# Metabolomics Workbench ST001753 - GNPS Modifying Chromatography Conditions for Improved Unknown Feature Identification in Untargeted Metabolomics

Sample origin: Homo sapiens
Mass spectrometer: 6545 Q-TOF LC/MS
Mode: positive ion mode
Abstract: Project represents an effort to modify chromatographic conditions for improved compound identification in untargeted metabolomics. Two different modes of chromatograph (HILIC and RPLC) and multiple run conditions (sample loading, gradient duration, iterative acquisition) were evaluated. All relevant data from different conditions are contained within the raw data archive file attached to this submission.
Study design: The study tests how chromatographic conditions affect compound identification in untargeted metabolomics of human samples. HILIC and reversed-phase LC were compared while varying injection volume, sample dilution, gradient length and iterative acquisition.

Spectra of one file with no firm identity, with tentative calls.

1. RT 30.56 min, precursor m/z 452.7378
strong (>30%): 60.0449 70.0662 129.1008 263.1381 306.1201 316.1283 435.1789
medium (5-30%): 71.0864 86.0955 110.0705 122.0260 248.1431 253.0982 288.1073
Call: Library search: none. Formula: undetermined. Fragments with one fitting formula: 86.0955 C5H12N+, 71.0864 C5H11+, 70.0662 C4H8N+, 60.0449 C2H6NO+.

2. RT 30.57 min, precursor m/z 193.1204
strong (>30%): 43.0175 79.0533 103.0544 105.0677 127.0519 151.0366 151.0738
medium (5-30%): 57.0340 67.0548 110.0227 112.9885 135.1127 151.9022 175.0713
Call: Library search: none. Formula: undetermined. Mass differences fit C3H6 to 151.0738. Fragments with one fitting formula: 67.0548 C5H7+, 57.0340 C3H5O+, 43.0175 C2H3O+.

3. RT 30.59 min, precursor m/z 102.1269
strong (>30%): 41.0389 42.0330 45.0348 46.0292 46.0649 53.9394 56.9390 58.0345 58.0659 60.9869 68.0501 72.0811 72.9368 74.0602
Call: Ion formula probably C6H16N+. The call may need more than this one scan. Much of the strong signal is not assigned to this ion.

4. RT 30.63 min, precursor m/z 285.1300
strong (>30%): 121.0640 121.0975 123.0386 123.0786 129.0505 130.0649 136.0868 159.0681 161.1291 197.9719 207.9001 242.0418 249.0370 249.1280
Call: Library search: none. Formula: undetermined. Fragments with one fitting formula: 130.0649 C9H8N+.

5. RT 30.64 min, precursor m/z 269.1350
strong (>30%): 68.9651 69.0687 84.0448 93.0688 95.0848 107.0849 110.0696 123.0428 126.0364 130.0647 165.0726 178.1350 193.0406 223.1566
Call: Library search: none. Formula: undetermined. Fragments with one fitting formula: 130.0647 C9H8N+, 107.0849 C8H11+, 69.0687 C5H9+.

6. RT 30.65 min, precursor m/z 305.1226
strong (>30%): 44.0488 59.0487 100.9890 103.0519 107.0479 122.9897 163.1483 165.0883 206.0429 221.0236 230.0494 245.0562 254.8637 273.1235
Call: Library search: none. Formula: undetermined. Fragments with one fitting formula: 163.1483 C12H19+, 59.0487 C3H7O+, 44.0488 C2H6N+.

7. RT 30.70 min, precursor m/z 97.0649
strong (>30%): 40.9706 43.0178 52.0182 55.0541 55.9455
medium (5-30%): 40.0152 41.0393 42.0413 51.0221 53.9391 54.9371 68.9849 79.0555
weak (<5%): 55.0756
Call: Likely formula C6H8O ([M+H]+, ion C6H9O+). Much of the strong signal is not assigned to this ion.

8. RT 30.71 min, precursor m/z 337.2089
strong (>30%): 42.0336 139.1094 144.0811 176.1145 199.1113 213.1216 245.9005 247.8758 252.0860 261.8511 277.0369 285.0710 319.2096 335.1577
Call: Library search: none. Formula: undetermined. Fragments with one fitting formula: 42.0336 C2H4N+.

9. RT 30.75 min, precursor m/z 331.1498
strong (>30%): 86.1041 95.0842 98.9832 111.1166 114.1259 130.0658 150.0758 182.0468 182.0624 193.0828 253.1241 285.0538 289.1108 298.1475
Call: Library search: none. Formula: undetermined. Fragments with one fitting formula: 130.0658 C9H8N+, 111.1166 C8H15+.

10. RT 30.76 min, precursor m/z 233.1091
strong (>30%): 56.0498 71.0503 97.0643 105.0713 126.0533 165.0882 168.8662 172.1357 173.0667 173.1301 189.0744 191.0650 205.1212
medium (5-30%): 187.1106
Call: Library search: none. Formula: undetermined. Fragments with one fitting formula: 56.0498 C3H6N+.

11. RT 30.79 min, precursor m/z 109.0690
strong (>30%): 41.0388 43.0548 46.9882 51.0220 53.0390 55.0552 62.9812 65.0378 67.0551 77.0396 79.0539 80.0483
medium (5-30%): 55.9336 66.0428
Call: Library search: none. Formula: undetermined.

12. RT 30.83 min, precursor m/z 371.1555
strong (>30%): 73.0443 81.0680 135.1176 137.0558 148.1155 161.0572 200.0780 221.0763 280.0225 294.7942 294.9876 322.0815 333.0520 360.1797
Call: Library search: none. Formula: undetermined. Fragments with one fitting formula: 135.1176 C10H15+.

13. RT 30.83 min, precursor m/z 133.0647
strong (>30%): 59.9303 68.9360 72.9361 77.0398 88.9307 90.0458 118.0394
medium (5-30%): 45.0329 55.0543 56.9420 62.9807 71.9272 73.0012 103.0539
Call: Likely formula C9H8O ([M+H]+, ion C9H9O+). Much of the strong signal is not assigned to this ion.

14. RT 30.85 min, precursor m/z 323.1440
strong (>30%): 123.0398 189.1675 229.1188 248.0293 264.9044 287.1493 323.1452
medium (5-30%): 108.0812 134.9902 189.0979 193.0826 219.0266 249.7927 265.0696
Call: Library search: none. Formula: undetermined. Fragments with one fitting formula: 108.0812 C7H10N+.

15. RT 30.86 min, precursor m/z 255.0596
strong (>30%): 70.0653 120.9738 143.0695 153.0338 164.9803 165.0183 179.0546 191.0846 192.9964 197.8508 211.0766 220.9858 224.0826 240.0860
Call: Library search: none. Formula: undetermined. Fragments with one fitting formula: 70.0653 C4H8N+.

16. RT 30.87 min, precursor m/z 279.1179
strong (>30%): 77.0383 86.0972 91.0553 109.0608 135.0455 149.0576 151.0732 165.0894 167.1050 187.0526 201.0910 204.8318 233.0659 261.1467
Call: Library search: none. Formula: undetermined. Fragments with one fitting formula: 91.0553 C7H7+, 86.0972 C5H12N+, 77.0383 C6H5+.

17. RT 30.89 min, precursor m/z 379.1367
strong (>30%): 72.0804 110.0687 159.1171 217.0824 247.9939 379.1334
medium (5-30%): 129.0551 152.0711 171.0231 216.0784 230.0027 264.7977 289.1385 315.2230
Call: Ion formula probably C17H24NaO8+.

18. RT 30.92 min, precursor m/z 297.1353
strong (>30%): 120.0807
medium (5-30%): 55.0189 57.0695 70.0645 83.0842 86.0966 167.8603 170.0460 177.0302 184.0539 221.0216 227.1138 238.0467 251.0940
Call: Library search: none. Ranked ion formulas (unconfirmed): C16H17N4O2+ 0.31. Mass differences fit C2H6O to 251.0940. Fragments with one fitting formula: 120.0807 C8H10N+, 86.0966 C5H12N+, 70.0645 C4H8N+, 57.0695 C4H9+, 55.0189 C3H3O+.

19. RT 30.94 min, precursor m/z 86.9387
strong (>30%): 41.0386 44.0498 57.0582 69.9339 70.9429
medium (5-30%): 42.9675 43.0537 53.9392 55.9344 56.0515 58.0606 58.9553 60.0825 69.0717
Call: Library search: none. Formula: undetermined.

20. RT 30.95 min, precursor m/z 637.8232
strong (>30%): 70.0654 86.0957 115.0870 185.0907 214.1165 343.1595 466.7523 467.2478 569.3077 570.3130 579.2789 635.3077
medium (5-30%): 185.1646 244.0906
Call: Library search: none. Formula: undetermined. Fragments with one fitting formula: 115.0870 C5H11N2O+, 86.0957 C5H12N+, 70.0654 C4H8N+.

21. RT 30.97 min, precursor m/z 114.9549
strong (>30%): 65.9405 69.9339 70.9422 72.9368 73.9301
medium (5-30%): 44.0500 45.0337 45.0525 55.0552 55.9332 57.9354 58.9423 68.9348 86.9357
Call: Reads as inorganic or metal-containing ion. (p = 0.80)

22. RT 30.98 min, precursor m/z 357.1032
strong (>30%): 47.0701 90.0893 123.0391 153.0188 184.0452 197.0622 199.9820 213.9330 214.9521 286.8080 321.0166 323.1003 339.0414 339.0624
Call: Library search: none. Formula: undetermined.

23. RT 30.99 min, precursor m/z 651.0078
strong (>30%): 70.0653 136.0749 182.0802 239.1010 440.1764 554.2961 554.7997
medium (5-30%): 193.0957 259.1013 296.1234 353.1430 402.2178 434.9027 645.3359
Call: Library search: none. Formula: undetermined. Fragments with one fitting formula: 70.0653 C4H8N+.

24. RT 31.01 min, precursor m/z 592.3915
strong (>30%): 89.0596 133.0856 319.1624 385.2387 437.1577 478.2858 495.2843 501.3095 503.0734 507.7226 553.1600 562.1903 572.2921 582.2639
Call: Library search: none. Formula: undetermined. Fragments with one fitting formula: 89.0596 C4H9O2+.

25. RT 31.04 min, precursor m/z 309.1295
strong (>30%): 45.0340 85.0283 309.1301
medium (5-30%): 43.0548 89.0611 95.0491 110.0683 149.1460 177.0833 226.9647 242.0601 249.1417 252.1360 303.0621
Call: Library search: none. Formula: undetermined. Fragments with one fitting formula: 85.0283 C4H5O2+, 45.0340 C2H5O+, 43.0548 C3H7+.

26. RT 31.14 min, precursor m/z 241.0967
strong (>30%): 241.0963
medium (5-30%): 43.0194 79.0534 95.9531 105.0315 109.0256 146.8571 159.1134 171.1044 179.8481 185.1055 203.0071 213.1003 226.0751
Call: Ion formula probably C14H13N2O2+.

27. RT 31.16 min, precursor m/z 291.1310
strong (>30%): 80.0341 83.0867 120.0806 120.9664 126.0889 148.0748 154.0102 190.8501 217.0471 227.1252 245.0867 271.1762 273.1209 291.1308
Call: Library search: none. Formula: undetermined. Mass differences fit H2O to 273.1209. Fragments with one fitting formula: 120.0806 C8H10N+.

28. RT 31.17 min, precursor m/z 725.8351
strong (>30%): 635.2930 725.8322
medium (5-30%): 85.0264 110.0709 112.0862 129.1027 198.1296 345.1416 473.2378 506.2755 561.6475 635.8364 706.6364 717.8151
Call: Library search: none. Formula: undetermined. Fragments with one fitting formula: 129.1027 C6H13N2O+, 112.0862 C5H10N3+.

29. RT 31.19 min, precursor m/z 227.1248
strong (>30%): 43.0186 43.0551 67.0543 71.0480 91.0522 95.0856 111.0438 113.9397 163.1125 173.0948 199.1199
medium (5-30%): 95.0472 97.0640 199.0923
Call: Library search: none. Formula: undetermined. Mass differences fit C2H4 to 199.0923. Fragments with one fitting formula: 43.0551 C3H7+, 43.0186 C2H3O+.
